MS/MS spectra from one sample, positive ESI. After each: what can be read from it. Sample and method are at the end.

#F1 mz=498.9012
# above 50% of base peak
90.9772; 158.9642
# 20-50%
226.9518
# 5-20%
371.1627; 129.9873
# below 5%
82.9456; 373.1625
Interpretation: Reads as salt cluster ion (C7H3O10F6Na6+). Estimated probability 0.96. RT = 834 s

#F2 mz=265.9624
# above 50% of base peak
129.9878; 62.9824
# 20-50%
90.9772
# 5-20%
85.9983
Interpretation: Likely inorganic or metal-containing ion. Estimated probability 0.80. RT = 834 s

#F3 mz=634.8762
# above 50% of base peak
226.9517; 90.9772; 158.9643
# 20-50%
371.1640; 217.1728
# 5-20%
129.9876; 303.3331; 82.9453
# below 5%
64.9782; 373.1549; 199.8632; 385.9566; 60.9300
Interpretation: Likely inorganic or metal-containing ion. Estimated probability 0.80. RT = 834 s

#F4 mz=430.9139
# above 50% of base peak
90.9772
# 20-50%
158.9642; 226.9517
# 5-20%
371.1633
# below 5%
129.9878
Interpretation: Reads as salt cluster ion (C6H6O12Na7+). Estimated probability 0.84. RT = 835 s

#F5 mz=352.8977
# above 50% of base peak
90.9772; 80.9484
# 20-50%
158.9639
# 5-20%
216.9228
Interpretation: Likely inorganic or metal-containing ion. Estimated probability 0.80. RT = 836 s

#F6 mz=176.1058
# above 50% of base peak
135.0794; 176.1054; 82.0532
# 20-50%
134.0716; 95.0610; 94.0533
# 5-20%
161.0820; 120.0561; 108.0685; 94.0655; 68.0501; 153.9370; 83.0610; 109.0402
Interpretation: Low-mass fragments fit 134.0716 C7H8N3+, 120.0561 C6H6N3+, 94.0655 C6H8N+, 68.0501 C4H6N+. RT = 844 s

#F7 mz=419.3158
# above 50% of base peak
71.0862 [C5H11+]; 149.0235 [C8H5O3+]
# 20-50%
57.0706 [C4H9+]; 85.1018 [C6H13+]
Interpretation: C26H43O4+; most likely C26H42O4 as [M+H]+. No structure assigned. Class: Benzene and substituted derivatives. Estimated probability 0.98. RT = 847 s.
Candidates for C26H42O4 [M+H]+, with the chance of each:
- Diisononyl phthalate, CC(C)CCCCCCOC(=O)c1ccccc1C(=O)OCCCCCCC(C)C: 30%
- Bis(3,5,5-trimethylhexyl) phthalate, CC(CCOC(=O)c1ccccc1C(=O)OCCC(C)CC(C)(C)C)CC(C)(C)C: 5%
- bis(2,4-dimethylheptyl) benzene-1,2-dicarboxylate, CCCC(C)CC(C)COC(=O)c1ccccc1C(=O)OCC(C)CC(C)CCC: 3%
- not listed: 62%

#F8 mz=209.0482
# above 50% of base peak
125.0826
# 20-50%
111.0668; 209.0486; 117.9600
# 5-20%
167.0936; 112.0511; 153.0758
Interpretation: Low-mass fragments fit 111.0668 C4H7N4+. RT = 847 s

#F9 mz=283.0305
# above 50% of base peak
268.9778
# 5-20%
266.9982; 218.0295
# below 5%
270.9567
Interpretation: Likely inorganic or metal-containing ion. Estimated probability 0.80. RT = 848 s

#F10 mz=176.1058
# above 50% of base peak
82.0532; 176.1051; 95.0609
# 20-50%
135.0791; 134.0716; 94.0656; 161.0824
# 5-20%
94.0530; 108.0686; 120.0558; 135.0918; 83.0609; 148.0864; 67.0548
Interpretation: Low-mass fragments fit 161.0824 C8H9N4+, 135.0918 C8H11N2+, 134.0716 C7H8N3+, 120.0558 C6H6N3+, 94.0656 C6H8N+, 67.0548 C5H7+. RT = 850 s

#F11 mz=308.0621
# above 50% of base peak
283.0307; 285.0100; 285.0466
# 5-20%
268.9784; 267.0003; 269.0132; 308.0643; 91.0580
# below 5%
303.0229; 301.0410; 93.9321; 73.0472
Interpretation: Likely metal adduct ion. Estimated probability 0.62. RT = 850 s

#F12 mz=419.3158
# above 50% of base peak
71.0862 [C5H11+]; 149.0235 [C8H5O3+]; 85.1018 [C6H13+]
# 20-50%
57.0706 [C4H9+]
# 5-20%
218.1421
# below 5%
303.3391; 303.3032
Interpretation: C26H43O4+; most likely C26H42O4 as [M+H]+. No structure assigned. Class: Benzene and substituted derivatives. Estimated probability 0.98. RT = 852 s.
Candidates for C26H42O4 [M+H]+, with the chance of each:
- Diisononyl phthalate, CC(C)CCCCCCOC(=O)c1ccccc1C(=O)OCCCCCCC(C)C: 30%
- Bis(3,5,5-trimethylhexyl) phthalate, CC(CCOC(=O)c1ccccc1C(=O)OCCC(C)CC(C)(C)C)CC(C)(C)C: 5%
- bis(2,4-dimethylheptyl) benzene-1,2-dicarboxylate, CCCC(C)CC(C)COC(=O)c1ccccc1C(=O)OCC(C)CC(C)CCC: 3%
- not listed: 62%

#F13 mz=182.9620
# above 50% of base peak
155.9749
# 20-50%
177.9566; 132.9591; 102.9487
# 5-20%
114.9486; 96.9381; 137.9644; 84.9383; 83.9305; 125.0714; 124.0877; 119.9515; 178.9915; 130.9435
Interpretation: Likely inorganic or metal-containing ion. Estimated probability 0.80. RT = 853 s

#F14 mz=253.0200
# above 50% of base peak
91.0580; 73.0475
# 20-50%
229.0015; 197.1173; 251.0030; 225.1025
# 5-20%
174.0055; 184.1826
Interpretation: Reads as iron adduct ion (FeC7H17O4S+). Estimated probability 0.92. RT = 853 s

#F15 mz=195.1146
# above 50% of base peak
195.1148 [C8H20O3P+ (precursor)]
# 5-20%
139.0515 [C4H12O3P+ (C4H8 lost)]; 125.0365 [C3H10O3P+ (C5H10 lost)]; 69.0706 [C5H9+]; 153.0671 [C5H14O3P+ (C3H6 lost)]
# below 5%
121.0415; 139.0413; 177.1044; 149.0593; 116.0338; 64.9793
Interpretation: Tentatively Octylphosphonic acid, CCCCCCCCP(=O)(O)O (C8H19O3P, [M+H]+). Class: Organic phosphonic acids and derivatives. Estimated probability 0.59. RT = 854 s.
Candidates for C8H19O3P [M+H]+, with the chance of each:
- Octylphosphonic acid, CCCCCCCCP(=O)(O)O: 59%
- not listed: 41%

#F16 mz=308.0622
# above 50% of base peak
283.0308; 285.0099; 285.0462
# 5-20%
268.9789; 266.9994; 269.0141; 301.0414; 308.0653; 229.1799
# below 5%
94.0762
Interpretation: Likely metal adduct ion. Estimated probability 0.62. RT = 856 s

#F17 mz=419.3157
# above 50% of base peak
71.0862 [C5H11+]; 149.0235 [C8H5O3+]
# 20-50%
57.0706 [C4H9+]; 85.1018 [C6H13+]
# 5-20%
220.0745
# below 5%
287.1320
Interpretation: C26H43O4+; most likely C26H42O4 as [M+H]+. No structure assigned. Class: Benzene and substituted derivatives. Estimated probability 0.98. RT = 857 s.
Candidates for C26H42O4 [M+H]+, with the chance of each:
- Diisononyl phthalate, CC(C)CCCCCCOC(=O)c1ccccc1C(=O)OCCCCCCC(C)C: 30%
- Bis(3,5,5-trimethylhexyl) phthalate, CC(CCOC(=O)c1ccccc1C(=O)OCCC(C)CC(C)(C)C)CC(C)(C)C: 5%
- bis(2,4-dimethylheptyl) benzene-1,2-dicarboxylate, CCCC(C)CC(C)COC(=O)c1ccccc1C(=O)OCC(C)CC(C)CCC: 3%
- not listed: 62%

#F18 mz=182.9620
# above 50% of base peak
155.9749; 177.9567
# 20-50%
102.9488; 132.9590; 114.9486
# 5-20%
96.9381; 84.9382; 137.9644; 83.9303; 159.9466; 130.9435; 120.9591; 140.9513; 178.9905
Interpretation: Likely inorganic or metal-containing ion. Estimated probability 0.80. RT = 858 s

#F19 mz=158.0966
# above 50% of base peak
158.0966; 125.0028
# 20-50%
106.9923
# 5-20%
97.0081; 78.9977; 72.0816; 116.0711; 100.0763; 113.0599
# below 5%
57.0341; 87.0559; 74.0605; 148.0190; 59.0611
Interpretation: No confident match or formula. RT = 859 s

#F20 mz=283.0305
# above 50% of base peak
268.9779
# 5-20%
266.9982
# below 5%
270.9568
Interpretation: Likely inorganic or metal-containing ion. Estimated probability 0.80. RT = 859 s

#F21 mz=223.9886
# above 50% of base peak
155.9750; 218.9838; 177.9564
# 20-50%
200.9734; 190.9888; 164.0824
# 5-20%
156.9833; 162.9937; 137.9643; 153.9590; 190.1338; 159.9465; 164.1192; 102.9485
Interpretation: Likely inorganic or metal-containing ion. Estimated probability 0.80. RT = 859 s

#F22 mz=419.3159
# above 50% of base peak
71.0862 [C5H11+]; 149.0234 [C8H5O3+]
# 20-50%
85.1017 [C6H13+]; 57.0706 [C4H9+]
# 5-20%
391.1817
# below 5%
167.0342; 216.9307; 137.8703
Interpretation: C26H43O4+; most likely C26H42O4 as [M+H]+. No structure assigned. Class: Benzene and substituted derivatives. Estimated probability 0.98. RT = 863 s.
Candidates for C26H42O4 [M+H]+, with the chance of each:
- Diisononyl phthalate, CC(C)CCCCCCOC(=O)c1ccccc1C(=O)OCCCCCCC(C)C: 30%
- Bis(3,5,5-trimethylhexyl) phthalate, CC(CCOC(=O)c1ccccc1C(=O)OCCC(C)CC(C)(C)C)CC(C)(C)C: 5%
- bis(2,4-dimethylheptyl) benzene-1,2-dicarboxylate, CCCC(C)CC(C)COC(=O)c1ccccc1C(=O)OCC(C)CC(C)CCC: 3%
- not listed: 62%

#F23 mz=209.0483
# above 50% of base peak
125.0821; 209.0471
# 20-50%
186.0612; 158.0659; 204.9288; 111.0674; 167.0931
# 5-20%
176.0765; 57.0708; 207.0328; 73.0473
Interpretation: Likely inorganic or metal-containing ion. This scan alone may not settle the call. Estimated probability 0.78. RT = 864 s

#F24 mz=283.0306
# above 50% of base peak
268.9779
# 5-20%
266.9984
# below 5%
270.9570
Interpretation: Likely inorganic or metal-containing ion. Estimated probability 0.80. RT = 864 s

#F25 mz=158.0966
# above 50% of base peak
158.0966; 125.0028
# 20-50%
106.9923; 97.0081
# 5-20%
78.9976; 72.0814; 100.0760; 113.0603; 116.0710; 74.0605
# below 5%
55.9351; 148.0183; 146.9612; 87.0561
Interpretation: Unknown. RT = 864 s

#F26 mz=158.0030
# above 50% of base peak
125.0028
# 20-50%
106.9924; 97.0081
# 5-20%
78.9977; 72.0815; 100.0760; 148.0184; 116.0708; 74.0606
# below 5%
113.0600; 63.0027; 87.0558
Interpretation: No confident match or formula. RT = 865 s

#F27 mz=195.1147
# above 50% of base peak
195.1147 [C8H20O3P+ (precursor)]
# 5-20%
125.0363 [C3H10O3P+ (C5H10 lost)]; 139.0514 [C4H12O3P+ (C4H8 lost)]; 69.0703 [C5H9+]; 153.0676 [C5H14O3P+ (C3H6 lost)]
# below 5%
137.0358 [C4H10O3P+ (C4H10 lost)]; 135.0567; 154.1497; 131.9424
Interpretation: C8H20O3P+; most likely C8H19O3P as [M+H]+. No structure assigned. Estimated probability 0.76. RT = 867 s.
Candidates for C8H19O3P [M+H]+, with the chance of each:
- Octylphosphonic acid, CCCCCCCCP(=O)(O)O: 11%
- not listed: 89%

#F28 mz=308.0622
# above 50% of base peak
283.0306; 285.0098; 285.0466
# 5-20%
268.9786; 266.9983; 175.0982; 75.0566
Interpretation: Likely metal adduct ion. Estimated probability 0.62. RT = 867 s

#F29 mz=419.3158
# above 50% of base peak
71.0862 [C5H11+]; 149.0234 [C8H5O3+]; 57.0706 [C4H9+]; 85.1017 [C6H13+]
# 5-20%
218.1387
# below 5%
303.3238; 167.0335; 164.8983; 307.8694; 414.1678; 136.1059
Interpretation: C26H43O4+; most likely C26H42O4 as [M+H]+. No structure assigned. Class: Benzene and substituted derivatives. Estimated probability 0.97. RT = 868 s.
Candidates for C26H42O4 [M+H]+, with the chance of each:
- Diisononyl phthalate, CC(C)CCCCCCOC(=O)c1ccccc1C(=O)OCCCCCCC(C)C: 30%
- Bis(3,5,5-trimethylhexyl) phthalate, CC(CCOC(=O)c1ccccc1C(=O)OCCC(C)CC(C)(C)C)CC(C)(C)C: 5%
- bis(2,4-dimethylheptyl) benzene-1,2-dicarboxylate, CCCC(C)CC(C)COC(=O)c1ccccc1C(=O)OCC(C)CC(C)CCC: 3%
- not listed: 62%

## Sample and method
Source given for the study: environmental samples
Instrument: Q Exactive HF
Preparation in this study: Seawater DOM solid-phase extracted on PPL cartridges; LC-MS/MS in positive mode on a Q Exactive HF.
This injection: method: LC-MS/MS positive mode, Q Exactive HF; material: seawater dissolved organic matter; setting: ocean cast 12; extract: PPL solid-phase extraction
Project: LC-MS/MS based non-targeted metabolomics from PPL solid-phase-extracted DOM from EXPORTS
